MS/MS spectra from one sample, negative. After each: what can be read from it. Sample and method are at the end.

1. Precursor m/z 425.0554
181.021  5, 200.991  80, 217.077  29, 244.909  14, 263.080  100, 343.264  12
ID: Tentative formulas, best first: C19H13N4O6S- (67% of fragment height). tR 1703 s. Energy setting: 35.

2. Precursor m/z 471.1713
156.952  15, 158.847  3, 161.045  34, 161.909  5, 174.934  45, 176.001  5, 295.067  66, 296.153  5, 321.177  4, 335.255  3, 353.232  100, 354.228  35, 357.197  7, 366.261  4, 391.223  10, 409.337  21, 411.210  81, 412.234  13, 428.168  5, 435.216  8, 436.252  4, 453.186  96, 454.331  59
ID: Best ion formula, uncertain: C18H31O14-. Much of the strong signal is not assigned to this ion. tR 1699 s. Energy setting: 35.

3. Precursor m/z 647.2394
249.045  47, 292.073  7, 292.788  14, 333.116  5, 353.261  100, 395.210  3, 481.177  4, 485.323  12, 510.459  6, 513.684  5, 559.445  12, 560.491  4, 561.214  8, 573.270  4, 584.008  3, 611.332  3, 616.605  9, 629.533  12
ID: Tentative formulas, best first: C30H39N4O10S- (50% of fragment height). tR 1704 s. Energy setting: 35.

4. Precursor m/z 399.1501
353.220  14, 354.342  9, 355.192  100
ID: Best ion formula, uncertain: C15H27O12-. A better scan would help confirm this. Much of the strong signal is not assigned to this ion. tR 1695 s. Energy setting: 35.

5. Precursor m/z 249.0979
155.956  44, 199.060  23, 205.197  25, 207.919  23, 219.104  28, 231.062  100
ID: Best ion formula, uncertain: C10H17O7-. Much of the strong signal is not assigned to this ion. tR 1712 s. Energy setting: 35.

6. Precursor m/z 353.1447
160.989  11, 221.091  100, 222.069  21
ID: Best ion formula, uncertain: C14H25O10-. Another ion of the same compound would help confirm this. Much of the strong signal is not assigned to this ion. tR 1695 s. Energy setting: 35.

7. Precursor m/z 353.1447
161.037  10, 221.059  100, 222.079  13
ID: Best ion formula, uncertain: C14H25O10-. Another ion of the same compound would help confirm this. Much of the strong signal is not assigned to this ion. tR 1693 s. Energy setting: 35.

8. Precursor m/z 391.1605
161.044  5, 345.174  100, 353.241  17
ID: The ion is C17H27O10-. Another ion of the same compound would help confirm this. Much of the strong signal is not assigned to this ion. tR 1698 s. Energy setting: 35.

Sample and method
Listed for the study as a whole: Petroselinum crispum, blank sample
Mass spectrometer: LTQ-FT (Thermo Fisher Scientific)
Sample metadata: treatment: cultivation shelf grown, 34S labeled; cultivar: Paramount; tissue: shoot; organism: Petroselinum crispum
Data set: LC-MS analysis of parsley
